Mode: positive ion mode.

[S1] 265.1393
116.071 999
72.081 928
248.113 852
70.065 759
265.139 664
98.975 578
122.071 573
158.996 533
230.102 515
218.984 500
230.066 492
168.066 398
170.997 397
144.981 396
Precursor loses NH3 to 248.113, H2O + NH3 to 230.102. Likely formula C10H20N2O6 ([M+H]+, ion C10H21N2O6+). Retention time: 0.2 min.

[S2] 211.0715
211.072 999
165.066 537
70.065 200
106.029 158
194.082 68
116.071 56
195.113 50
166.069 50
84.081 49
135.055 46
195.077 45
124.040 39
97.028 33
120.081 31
Precursor loses CH2O2 to 165.066. Likely formula C9H10N2O4 ([M+H]+, ion C9H11N2O4+). A better scan would help confirm this. Retention time: 0.3 min.
Chance of each structure for C9H10N2O4 [M+H]+: 2-hydroxy-3-(pyridine-3-carbonylamino)propanoic acid, O=C(NCC(O)C(=O)O)c1cccnc1: 8%; 3-hydroxy-2-(pyridin-3-ylformamido)propanoic acid, O=C(NC(CO)C(=O)O)c1cccnc1: 5%; other: 87%

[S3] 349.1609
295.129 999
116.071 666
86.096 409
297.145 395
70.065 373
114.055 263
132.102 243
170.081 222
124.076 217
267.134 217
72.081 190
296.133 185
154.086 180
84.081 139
Precursor loses 3 H2O to 295.129. Fragments: 295.129 C14H19N2O5+, 116.071 C5H10NO2+, 86.096 C5H12N+. Likely formula C14H24N2O8 ([M+H]+, ion C14H25N2O8+). Retention time: 0.4 min.
Chance of each structure for C14H24N2O8 [M+H]+: CC(NCC(=O)C(O)C(O)C(O)CO)C(=O)N1CCCC1C(=O)O (in silico): 12%; other: 88%

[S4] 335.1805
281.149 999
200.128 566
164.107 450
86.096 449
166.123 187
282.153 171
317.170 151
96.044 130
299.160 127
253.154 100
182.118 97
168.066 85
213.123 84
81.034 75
Precursor loses H2O to 317.170, 2 H2O to 299.160, 3 H2O to 281.149. Tentative composition C14H27N2O7+. A better scan would help confirm this. Retention time: 0.4 min.

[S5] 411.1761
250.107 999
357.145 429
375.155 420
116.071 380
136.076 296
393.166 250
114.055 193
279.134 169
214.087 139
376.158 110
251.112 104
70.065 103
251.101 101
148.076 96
Precursor loses H2O to 393.166, 2 H2O to 375.155, 3 H2O to 357.145, C5H8O4 to 279.134. Assigned ions: 357.145 C19H21N2O5+, 250.107 C13H16NO4+. Tentative composition C19H27N2O8+. Retention time: 0.6 min.
Chance of each structure for C19H26N2O8 [M+H]+: O=C(O)C1CCCN1C(=O)C(Cc1ccc(O)cc1)NCC1(O)OCC(O)C1O (in silico): 15%; other: 85%

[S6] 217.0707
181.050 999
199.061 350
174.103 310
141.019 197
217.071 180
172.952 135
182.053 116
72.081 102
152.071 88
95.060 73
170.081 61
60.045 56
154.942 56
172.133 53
Precursor loses H2O to 199.061, 2 H2O to 181.050. Likely formula C9H12O6 ([M+H]+, ion C9H13O6+). A better scan would help confirm this. Retention time: 0.6 min.
Chance of each structure for C9H12O6 [M+H]+: CC1(C)OC2=C(O1)C(C(O)CO)OC2=O: 7%; O=C1OC(C(O)CO)C2=C1OCCCO2: 4%; other: 89%

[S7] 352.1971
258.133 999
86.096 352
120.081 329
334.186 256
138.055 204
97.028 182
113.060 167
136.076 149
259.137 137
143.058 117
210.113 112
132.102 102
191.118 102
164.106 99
Precursor loses H2O to 334.186. Likely formula C15H29NO8 ([M+H]+, ion C15H30NO8+). Likely class: Carboxylic acids and derivatives. Retention time: 0.8 min.

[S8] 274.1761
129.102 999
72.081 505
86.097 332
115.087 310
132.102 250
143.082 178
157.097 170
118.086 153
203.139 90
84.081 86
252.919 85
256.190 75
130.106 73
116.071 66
Likely formula C12H23N3O4 ([M+H]+, ion C12H24N3O4+). A better scan would help confirm this. Retention time: 0.8 min.
Chance of each structure for C12H23N3O4 [M+H]+: Gly-Val-Val, CC(C)C(NC(=O)C(NC(=O)CN)C(C)C)C(=O)O: 41%; Val-Gly-Val, CC(C)C(N)C(=O)NCC(=O)NC(C(=O)O)C(C)C: 4%; other: 55%

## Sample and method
Sample origin: Homo sapiens
Acquired on: Q Exactive
This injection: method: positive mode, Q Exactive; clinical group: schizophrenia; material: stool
Study: Schizophrenia and aging study
Tags: Metabolomics, Stool, LC/MS
